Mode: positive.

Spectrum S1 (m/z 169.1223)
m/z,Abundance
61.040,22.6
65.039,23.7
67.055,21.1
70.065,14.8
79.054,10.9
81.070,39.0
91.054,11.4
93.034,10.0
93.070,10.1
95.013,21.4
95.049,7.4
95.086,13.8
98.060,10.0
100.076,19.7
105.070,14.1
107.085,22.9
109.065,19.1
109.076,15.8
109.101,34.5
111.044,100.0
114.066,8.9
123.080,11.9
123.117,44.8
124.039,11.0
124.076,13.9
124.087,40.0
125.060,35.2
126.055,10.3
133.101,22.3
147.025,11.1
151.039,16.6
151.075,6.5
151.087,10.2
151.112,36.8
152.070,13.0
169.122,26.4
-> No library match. Formula: undetermined. Mass differences fit H2O to 151.112, 2 H2O to 133.101, CH2O2 to 123.117, C2H4O2 to 109.101. Low-mass fragments fit 151.112 C10H15O+, 125.060 C7H9O2+, 124.087 C6H10N3+, 123.117 C9H15+, 111.044 C6H7O2+, 109.101 C8H13+, 81.070 C6H9+, 65.039 C5H5+. RT = 1.0 min

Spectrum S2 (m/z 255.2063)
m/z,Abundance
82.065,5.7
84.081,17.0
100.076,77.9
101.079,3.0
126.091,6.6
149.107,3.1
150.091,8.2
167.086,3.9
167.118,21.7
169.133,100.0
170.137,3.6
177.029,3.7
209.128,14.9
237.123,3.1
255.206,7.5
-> Fragment formulas: 169.133 C9H17N2O+, 100.076 C5H10NO+. Ion formula probably C14H27N2O2+. (p = 0.77). RT = 1.0 min

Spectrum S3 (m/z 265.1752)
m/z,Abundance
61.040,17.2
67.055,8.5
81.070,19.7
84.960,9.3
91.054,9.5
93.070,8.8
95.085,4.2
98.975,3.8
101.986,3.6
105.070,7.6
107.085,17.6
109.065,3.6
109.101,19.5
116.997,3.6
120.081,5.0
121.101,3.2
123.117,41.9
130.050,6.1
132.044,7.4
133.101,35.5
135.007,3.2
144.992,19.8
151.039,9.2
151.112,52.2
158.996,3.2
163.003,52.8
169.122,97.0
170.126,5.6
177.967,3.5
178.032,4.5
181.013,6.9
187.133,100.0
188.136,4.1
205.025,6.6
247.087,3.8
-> Ion formula probably C11H25N2O5+. The call may need more than this one scan. (p = 0.60). RT = 1.0 min

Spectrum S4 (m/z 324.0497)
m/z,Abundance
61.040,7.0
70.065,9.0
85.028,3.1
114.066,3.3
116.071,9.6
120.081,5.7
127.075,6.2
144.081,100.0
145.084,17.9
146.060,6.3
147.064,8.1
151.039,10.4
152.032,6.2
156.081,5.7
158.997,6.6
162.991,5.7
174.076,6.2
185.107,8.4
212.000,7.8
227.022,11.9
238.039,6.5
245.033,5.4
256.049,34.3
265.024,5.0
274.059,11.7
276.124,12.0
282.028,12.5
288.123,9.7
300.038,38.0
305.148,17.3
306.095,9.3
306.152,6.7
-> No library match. Formula: undetermined. Low-mass fragments fit 156.081 C11H10N+, 127.075 C7H11O2+, 120.081 C8H10N+, 116.071 C5H10NO2+, 70.065 C4H8N+. RT = 1.1 min

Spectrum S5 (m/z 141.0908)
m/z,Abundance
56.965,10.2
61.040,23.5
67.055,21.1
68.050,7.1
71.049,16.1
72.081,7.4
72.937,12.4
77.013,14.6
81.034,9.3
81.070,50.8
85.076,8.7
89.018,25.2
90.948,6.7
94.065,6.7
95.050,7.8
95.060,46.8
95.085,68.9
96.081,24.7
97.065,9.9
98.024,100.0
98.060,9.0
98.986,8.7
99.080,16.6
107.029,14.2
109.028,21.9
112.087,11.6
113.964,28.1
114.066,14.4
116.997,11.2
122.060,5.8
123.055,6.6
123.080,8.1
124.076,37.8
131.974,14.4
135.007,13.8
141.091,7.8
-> C8H13O2+; most likely C8H12O2 as [M+H]+. No structure assigned. Some main peaks are unassigned, so the spectrum may be mixed. RT = 1.1 min

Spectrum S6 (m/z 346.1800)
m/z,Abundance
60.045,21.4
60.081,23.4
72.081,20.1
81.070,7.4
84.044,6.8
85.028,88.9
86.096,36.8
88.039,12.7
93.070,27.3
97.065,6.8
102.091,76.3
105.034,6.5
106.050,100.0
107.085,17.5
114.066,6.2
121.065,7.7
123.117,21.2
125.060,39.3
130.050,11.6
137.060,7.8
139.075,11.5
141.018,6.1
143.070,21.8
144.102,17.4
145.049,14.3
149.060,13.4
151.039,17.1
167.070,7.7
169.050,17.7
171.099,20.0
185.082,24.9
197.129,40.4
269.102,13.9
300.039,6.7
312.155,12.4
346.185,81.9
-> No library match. Formula: undetermined. Low-mass fragments fit 143.070 C7H11O3+, 125.060 C7H9O2+, 106.050 C3H8NO3+, 102.091 C5H12NO+, 93.070 C7H9+, 86.096 C5H12N+, 85.028 C4H5O2+, 60.081 C3H10N+. RT = 1.1 min

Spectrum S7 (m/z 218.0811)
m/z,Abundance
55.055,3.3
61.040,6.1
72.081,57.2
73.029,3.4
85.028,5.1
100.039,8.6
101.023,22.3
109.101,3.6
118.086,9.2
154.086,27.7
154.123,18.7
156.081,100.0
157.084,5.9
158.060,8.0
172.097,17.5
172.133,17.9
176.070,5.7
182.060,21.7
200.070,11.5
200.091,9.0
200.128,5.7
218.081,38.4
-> Ion formula probably C12H12NO3+. A better scan would help confirm this. (p = 0.83). RT = 1.1 min

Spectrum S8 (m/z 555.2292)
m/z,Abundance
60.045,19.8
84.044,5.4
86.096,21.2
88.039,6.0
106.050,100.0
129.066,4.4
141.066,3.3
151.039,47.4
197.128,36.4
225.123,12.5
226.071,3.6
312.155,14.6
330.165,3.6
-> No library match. Ranked ion formulas (unconfirmed): C24H35N4O11+ (score 0.13, explains 95%). Low-mass fragments fit 106.050 C3H8NO3+, 88.039 C3H6NO2+, 86.096 C5H12N+, 84.044 C4H6NO+, 60.045 C2H6NO+. RT = 1.1 min

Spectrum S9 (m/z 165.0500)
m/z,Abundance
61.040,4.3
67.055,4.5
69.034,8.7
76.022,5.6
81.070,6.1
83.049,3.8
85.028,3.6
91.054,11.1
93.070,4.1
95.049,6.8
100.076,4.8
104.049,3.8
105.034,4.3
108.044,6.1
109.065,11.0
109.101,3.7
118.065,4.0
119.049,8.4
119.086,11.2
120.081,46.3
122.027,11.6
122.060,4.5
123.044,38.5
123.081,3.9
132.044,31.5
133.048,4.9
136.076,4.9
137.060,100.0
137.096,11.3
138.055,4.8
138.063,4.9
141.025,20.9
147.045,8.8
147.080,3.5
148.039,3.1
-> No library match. Formula: undetermined. Low-mass fragments fit 91.054 C7H7+. RT = 1.1 min

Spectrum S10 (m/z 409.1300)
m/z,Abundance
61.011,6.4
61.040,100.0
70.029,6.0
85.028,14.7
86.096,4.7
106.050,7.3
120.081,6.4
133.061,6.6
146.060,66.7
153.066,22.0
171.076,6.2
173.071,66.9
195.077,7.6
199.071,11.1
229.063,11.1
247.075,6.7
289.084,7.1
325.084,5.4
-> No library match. Formula: undetermined. Low-mass fragments fit 171.076 C7H11N2O3+, 153.066 C7H9N2O2+, 120.081 C8H10N+, 106.050 C3H8NO3+, 85.028 C4H5O2+, 70.029 C3H4NO+. RT = 1.1 min

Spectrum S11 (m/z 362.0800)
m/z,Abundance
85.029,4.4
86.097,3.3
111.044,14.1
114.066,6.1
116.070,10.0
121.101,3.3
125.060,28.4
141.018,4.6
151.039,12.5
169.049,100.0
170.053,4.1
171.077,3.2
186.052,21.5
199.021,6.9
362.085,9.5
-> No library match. Ranked ion formulas (unconfirmed): C16H16N3O5S+ (score 0.74, explains 96%). Top candidate: [M+H]+ of C16H15N3O5S. Low-mass fragments fit 125.060 C7H9O2+, 116.070 C5H10NO2+, 114.066 C4H8N3O+, 111.044 C6H7O2+. RT = 1.1 min

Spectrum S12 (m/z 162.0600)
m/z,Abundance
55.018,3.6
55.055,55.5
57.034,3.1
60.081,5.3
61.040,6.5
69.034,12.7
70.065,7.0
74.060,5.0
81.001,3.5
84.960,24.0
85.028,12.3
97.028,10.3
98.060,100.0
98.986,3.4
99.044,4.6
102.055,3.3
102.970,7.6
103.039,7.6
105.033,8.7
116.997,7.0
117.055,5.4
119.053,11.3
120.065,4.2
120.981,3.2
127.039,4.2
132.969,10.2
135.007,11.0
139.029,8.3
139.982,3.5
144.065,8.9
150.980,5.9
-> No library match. Formula: undetermined. Low-mass fragments fit 98.060 C5H8NO+, 85.028 C4H5O2+, 74.060 C3H8NO+, 70.065 C4H8N+, 69.034 C4H5O+, 60.081 C3H10N+, 55.055 C4H7+. RT = 1.1 min

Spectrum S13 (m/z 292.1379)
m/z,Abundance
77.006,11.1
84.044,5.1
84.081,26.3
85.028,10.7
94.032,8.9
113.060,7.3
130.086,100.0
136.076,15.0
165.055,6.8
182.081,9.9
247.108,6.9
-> Ion formula probably C12H22NO7+. (p = 0.77). RT = 1.1 min

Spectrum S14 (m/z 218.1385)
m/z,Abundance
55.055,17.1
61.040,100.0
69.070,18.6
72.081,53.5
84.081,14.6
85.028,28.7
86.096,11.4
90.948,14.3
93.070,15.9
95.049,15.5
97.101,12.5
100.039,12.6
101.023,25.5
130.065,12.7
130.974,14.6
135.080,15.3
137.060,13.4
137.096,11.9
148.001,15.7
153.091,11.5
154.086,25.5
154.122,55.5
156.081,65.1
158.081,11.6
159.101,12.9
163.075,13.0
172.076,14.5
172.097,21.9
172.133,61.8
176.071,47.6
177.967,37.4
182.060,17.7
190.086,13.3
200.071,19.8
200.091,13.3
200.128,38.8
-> The ion is C10H20NO4+. (p = 1.00). RT = 1.1 min

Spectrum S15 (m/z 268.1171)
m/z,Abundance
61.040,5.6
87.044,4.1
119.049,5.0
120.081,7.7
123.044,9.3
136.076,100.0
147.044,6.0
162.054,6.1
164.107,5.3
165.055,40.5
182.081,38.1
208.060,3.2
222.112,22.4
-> Tentatively O=C(CCCO)NC(Cc1ccc(O)cc1)C(=O)O or a related isomer (C13H17NO5, [M+H]+). (p = 0.51). RT = 1.1 min

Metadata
Organism or sample type: Homo sapiens
Instrument: Q Exactive
Preparation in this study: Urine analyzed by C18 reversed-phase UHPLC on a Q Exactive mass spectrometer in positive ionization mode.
Sample metadata: material: urine; method: C18 RP-UHPLC positive mode, Q Exactive; clinical group: type 1 diabetes
Dataset: SEED Grants - - Urine
Accession: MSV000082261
